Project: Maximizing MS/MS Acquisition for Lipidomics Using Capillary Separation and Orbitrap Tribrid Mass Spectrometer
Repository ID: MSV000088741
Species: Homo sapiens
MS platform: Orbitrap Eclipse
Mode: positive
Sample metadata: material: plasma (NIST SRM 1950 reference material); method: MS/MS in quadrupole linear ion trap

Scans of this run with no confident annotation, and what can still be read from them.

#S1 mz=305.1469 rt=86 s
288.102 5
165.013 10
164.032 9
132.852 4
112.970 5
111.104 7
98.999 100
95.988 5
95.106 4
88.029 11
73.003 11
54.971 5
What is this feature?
Ion formula probably C14H22N2NaO4+. This ion alone may not settle the call. Some main peaks are unassigned, so the spectrum may be mixed.

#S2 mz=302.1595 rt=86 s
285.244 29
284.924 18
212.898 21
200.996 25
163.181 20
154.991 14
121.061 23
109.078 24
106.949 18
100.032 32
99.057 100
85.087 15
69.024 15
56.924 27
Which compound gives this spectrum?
Composition C14H24NO6+; not identified further. This scan alone may not settle the call. Some main peaks are unassigned, so the spectrum may be mixed.

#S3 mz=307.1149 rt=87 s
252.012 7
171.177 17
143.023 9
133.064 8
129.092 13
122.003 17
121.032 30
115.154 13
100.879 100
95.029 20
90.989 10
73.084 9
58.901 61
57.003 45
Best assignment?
Ion formula probably C14H20NaO6+. This ion alone may not settle the call. Some main peaks are unassigned, so the spectrum may be mixed.

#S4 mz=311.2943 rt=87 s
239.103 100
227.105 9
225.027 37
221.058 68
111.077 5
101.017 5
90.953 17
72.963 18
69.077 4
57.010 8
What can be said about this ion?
Ion formula probably C20H39O2+. Some main peaks are unassigned, so the spectrum may be mixed.

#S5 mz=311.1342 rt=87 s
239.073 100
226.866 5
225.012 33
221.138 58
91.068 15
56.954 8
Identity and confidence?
Reads as siloxane background ion. This scan alone may not settle the call. Confidence 0.93.

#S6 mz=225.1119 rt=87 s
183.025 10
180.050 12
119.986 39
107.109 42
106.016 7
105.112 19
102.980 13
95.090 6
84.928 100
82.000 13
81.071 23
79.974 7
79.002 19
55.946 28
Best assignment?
Composition C12H17O4+; not identified further. This scan alone may not settle the call. Some main peaks are unassigned, so the spectrum may be mixed.

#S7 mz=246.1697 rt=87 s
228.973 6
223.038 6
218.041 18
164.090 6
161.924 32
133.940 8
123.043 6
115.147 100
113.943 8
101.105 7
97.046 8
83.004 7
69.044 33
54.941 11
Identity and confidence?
Ion formula probably C12H24NO4+. Confidence 0.66.
Fragment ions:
- m/z 123.043 C7H7O2+
- m/z 115.147 C8H19+

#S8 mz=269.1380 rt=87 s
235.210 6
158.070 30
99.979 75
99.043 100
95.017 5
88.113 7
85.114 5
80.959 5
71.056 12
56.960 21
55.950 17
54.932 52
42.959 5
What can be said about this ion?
Ion formula probably C14H21O5+. Confidence 0.54.
Fragment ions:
- m/z 99.979 C3O4+•
- m/z 99.043 C5H7O2+

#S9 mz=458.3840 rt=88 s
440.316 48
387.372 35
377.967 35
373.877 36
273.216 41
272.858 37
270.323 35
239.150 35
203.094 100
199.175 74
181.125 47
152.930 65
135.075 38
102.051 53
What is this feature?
Ion formula probably C26H52NO5+. Some main peaks are unassigned, so the spectrum may be mixed.

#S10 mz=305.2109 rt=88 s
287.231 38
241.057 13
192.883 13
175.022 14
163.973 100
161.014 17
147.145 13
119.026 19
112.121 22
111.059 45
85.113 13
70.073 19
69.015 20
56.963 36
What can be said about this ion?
Ion formula probably C19H29O3+. This scan alone may not settle the call. Some main peaks are unassigned, so the spectrum may be mixed.

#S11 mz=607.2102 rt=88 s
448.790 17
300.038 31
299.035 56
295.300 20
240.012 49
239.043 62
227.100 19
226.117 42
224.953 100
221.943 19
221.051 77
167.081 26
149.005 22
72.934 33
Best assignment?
Unassigned.

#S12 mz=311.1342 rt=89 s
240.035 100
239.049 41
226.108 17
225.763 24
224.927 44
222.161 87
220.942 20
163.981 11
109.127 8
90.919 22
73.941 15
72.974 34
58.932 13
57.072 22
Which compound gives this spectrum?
Reads as siloxane background ion. This scan alone may not settle the call. Confidence 0.93.

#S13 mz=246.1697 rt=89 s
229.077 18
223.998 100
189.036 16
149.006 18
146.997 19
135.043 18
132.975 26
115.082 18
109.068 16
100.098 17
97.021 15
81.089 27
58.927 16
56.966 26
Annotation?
Ion formula probably C12H24NO4+. Some main peaks are unassigned, so the spectrum may be mixed.

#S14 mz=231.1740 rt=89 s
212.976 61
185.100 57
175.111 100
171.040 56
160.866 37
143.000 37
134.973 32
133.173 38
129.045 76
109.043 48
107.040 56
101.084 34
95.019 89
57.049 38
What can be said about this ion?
Losses from the precursor: C4H8 to 175.111.

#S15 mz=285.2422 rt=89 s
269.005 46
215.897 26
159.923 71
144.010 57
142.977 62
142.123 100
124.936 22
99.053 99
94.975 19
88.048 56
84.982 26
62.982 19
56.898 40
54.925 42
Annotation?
Ion formula probably C17H33O3+. This scan alone may not settle the call. Some main peaks are unassigned, so the spectrum may be mixed.
